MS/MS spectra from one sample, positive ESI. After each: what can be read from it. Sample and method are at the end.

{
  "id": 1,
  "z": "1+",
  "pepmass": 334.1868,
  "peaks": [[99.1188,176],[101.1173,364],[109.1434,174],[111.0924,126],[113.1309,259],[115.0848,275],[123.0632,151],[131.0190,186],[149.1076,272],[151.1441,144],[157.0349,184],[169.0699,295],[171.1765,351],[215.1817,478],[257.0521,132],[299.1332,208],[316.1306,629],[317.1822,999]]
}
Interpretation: Fragments with one fitting formula: 149.1076 C9H13N2+, 111.0924 C6H11N2+. Elutes at 16.9 min.

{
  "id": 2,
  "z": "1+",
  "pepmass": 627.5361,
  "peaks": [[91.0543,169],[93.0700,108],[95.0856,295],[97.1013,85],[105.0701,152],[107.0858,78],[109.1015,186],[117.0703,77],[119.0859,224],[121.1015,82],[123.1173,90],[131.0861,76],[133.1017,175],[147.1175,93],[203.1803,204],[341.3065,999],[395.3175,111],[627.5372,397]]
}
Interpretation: Best ion formula, uncertain: C41H71O4+. Elutes at 16.9 min.
Assigned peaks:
  m/z 91.0543 C7H7+
  m/z 93.0700 C7H9+
  m/z 95.0856 C7H11+
  m/z 97.1013 C7H13+
  m/z 105.0701 C8H9+
  m/z 107.0858 C8H11+
  m/z 109.1015 C8H13+
  m/z 117.0703 C9H9+
  m/z 119.0859 C9H11+
  m/z 121.1015 C9H13+
  m/z 123.1173 C9H15+
  m/z 131.0861 C10H11+
  m/z 133.1017 C10H13+
  m/z 147.1175 C11H15+
  m/z 203.1803 C15H23+
  m/z 341.3065 C21H41O3+
  m/z 395.3175 C24H43O4+
  m/z 627.5372 C41H71O4+ precursor

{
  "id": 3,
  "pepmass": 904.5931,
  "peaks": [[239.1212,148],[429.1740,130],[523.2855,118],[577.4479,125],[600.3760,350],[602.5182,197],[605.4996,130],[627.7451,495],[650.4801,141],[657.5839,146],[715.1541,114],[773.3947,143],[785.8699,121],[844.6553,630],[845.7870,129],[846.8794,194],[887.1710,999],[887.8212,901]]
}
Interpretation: Best ion formula, uncertain: C47H87NO13P+. Some main peaks are unassigned, so the spectrum may be mixed. Elutes at 17.0 min.

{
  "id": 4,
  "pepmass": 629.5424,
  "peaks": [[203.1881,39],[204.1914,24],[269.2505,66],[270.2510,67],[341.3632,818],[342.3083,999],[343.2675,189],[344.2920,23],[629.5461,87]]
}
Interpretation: Best ion formula, uncertain: C41H71O4+. The selected precursor is its M+2 isotope peak. Elutes at 17.0 min.

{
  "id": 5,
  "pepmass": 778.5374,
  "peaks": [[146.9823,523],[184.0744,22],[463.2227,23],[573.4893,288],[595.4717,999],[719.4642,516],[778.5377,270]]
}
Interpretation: Best ion formula, uncertain: C42H78NNaO8P+. Confidence 0.51. Elutes at 17.5 min.
Assigned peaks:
  m/z 146.9823 C2H5NaO4P+
  m/z 719.4642 C39H69NaO8P+ (C3H9N lost)
  m/z 778.5377 C42H78NNaO8P+ precursor

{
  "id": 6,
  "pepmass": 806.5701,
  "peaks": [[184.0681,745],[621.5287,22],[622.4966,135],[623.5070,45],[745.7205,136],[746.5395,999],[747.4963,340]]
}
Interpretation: The ion is C46H81NO8P+. This scan alone may not settle the call. Some main peaks are unassigned, so the spectrum may be mixed. Elutes at 17.5 min.

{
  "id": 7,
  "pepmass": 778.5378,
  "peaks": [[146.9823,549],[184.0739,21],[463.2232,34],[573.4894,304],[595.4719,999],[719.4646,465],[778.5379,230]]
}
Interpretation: Best ion formula, uncertain: C42H78NNaO8P+. Confidence 0.51. Elutes at 17.6 min.
Assigned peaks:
  m/z 146.9823 C2H5NaO4P+
  m/z 573.4894 C37H65O4+
  m/z 719.4646 C39H69NaO8P+ (C3H9N lost)
  m/z 778.5379 C42H78NNaO8P+ precursor

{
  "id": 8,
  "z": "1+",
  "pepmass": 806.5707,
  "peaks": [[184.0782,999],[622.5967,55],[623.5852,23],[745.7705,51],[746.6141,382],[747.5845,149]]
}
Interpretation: Best ion formula, uncertain: C46H81NO8P+. This scan alone may not settle the call. Some main peaks are unassigned, so the spectrum may be mixed. Elutes at 17.9 min.

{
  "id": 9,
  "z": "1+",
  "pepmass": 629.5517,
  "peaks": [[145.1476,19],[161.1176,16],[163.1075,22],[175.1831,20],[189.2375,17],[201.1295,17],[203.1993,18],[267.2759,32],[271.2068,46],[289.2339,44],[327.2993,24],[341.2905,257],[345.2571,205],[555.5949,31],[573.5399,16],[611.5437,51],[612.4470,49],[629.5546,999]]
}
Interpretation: Best ion formula, uncertain: C41H73O4+. Elutes at 17.9 min.

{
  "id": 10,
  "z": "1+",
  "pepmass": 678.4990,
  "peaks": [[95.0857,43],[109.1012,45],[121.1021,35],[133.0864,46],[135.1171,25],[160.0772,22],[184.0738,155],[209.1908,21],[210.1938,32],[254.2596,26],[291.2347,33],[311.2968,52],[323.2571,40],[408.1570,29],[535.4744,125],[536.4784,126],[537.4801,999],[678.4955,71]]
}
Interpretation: Best ion formula, uncertain: C36H71NO8P+. The selected precursor is its M+2 isotope peak. Confidence 0.75. Elutes at 18.0 min.

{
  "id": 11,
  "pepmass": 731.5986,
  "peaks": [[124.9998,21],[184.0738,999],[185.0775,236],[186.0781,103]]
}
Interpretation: Tentatively the lipid SM 36:2;O2 (C41H81N2O6P, [M+H]+). The selected precursor is its M+2 isotope peak. Confidence 0.54. Elutes at 18.6 min.

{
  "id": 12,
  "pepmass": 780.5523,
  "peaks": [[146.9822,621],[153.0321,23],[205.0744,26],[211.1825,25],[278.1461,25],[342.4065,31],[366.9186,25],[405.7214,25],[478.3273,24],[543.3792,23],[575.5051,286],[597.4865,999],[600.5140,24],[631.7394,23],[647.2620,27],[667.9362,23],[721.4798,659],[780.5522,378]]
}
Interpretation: Ion C42H80NNaO8P+, likely [M+Na]+ of C42H80NO8P; structure open. Confidence 0.82. Elutes at 18.9 min.
Assigned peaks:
  m/z 146.9822 C2H5NaO4P+
  m/z 575.5051 C37H67O4+
  m/z 721.4798 C39H71NaO8P+ (C3H9N lost)
  m/z 780.5522 C42H80NNaO8P+ precursor

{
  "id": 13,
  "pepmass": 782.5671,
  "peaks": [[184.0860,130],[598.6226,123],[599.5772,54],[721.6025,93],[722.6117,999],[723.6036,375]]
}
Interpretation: Best ion formula, uncertain: C44H81NO8P+. This scan alone may not settle the call. Some main peaks are unassigned, so the spectrum may be mixed. Elutes at 19.0 min.

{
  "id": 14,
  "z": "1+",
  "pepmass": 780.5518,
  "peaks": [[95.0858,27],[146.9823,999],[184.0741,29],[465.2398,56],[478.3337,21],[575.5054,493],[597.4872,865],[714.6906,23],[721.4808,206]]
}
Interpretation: Ion C42H80NNaO8P+, likely [M+Na]+ of C42H80NO8P; structure open. Confidence 0.83. Elutes at 19.0 min.
Assigned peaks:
  m/z 146.9823 C2H5NaO4P+
  m/z 465.2398 C23H39NaO6P+
  m/z 575.5054 C37H67O4+
  m/z 721.4808 C39H71NaO8P+ (C3H9N lost)

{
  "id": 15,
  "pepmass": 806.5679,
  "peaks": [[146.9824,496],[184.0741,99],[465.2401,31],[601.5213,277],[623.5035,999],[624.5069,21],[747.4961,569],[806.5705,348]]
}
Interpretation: Likely the lipid PC 36:3 (C44H82NO8P, [M+Na]+). Confidence 0.84. Elutes at 19.2 min.
Assigned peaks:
  m/z 146.9824 C2H5NaO4P+
  m/z 601.5213 C39H69O4+
  m/z 747.4961 C41H73NaO8P+ (C3H9N lost)
  m/z 806.5705 C44H82NNaO8P+ precursor

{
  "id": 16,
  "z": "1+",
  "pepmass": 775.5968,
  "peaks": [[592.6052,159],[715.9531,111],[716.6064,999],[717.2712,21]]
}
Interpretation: Best ion formula, uncertain: C42H84N2O8P+. Elutes at 19.3 min.

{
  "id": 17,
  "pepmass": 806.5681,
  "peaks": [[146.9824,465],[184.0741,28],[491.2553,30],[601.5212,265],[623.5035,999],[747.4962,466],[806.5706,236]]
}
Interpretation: Best ion formula, uncertain: C44H82NNaO8P+. Class: Glycerophospholipids. This scan alone may not settle the call. Confidence 0.72. Elutes at 19.6 min.
Assigned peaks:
  m/z 146.9824 C2H5NaO4P+
  m/z 601.5212 C39H69O4+
  m/z 747.4962 C41H73NaO8P+ (C3H9N lost)
  m/z 806.5706 C44H82NNaO8P+ precursor

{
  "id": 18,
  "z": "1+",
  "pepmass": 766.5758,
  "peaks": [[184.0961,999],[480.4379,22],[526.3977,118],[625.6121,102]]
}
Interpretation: The ion is C44H81NO7P+. This scan alone may not settle the call. Elutes at 19.7 min.

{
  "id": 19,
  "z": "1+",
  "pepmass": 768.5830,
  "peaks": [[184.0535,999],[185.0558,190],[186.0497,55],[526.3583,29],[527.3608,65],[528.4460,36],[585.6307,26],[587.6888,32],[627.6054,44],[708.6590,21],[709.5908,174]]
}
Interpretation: Best ion formula, uncertain: C44H81NO7P+. The selected precursor is its M+2 isotope peak. Confidence 0.71. Elutes at 19.8 min.

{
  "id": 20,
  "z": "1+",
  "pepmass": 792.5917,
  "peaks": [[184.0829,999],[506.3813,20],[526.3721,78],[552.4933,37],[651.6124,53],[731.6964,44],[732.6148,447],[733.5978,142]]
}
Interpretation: Best ion formula, uncertain: C46H83NO7P+. Elutes at 19.9 min.

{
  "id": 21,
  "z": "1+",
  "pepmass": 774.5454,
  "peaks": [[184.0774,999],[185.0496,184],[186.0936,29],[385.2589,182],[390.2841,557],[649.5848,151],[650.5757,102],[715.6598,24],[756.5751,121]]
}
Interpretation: Best ion formula, uncertain: C45H77NO7P+. This scan alone may not settle the call. Elutes at 19.9 min.

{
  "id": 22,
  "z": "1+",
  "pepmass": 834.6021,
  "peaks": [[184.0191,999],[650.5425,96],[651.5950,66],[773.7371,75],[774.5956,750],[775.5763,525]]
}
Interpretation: Best ion formula, uncertain: C48H85NO8P+. Some main peaks are unassigned, so the spectrum may be mixed. Elutes at 20.0 min.

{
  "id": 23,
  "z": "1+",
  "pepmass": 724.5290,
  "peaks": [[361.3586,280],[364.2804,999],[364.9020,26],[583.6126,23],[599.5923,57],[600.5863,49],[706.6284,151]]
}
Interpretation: Best ion formula, uncertain: C41H75NO7P+. This scan alone may not settle the call. Elutes at 20.3 min.

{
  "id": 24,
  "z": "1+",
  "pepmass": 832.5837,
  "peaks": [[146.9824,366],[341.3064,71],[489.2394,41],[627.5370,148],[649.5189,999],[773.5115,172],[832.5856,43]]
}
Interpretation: Tentatively the lipid PC 38:4 (C46H84NO8P, [M+Na]+). Confidence 0.50. Elutes at 20.8 min.
Assigned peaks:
  m/z 146.9824 C2H5NaO4P+
  m/z 341.3064 C21H41O3+
  m/z 489.2394 C25H39NaO6P+
  m/z 627.5370 C41H71O4+
  m/z 773.5115 C43H75NaO8P+ (C3H9N lost)
  m/z 832.5856 C46H84NNaO8P+ precursor

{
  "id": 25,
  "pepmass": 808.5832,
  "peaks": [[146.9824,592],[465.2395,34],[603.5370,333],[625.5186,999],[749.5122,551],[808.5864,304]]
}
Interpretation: Best ion formula, uncertain: C44H84NNaO8P+. Confidence 0.64. Elutes at 20.8 min.
Assigned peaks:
  m/z 146.9824 C2H5NaO4P+
  m/z 603.5370 C39H71O4+
  m/z 749.5122 C41H75NaO8P+ (C3H9N lost)
  m/z 808.5864 C44H84NNaO8P+ precursor

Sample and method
Organism: Homo sapiens
Instrument: LTQ Velos ETD
Method: LC-MS/MS lipidomics positive mode
Material: blood plasma
Clinical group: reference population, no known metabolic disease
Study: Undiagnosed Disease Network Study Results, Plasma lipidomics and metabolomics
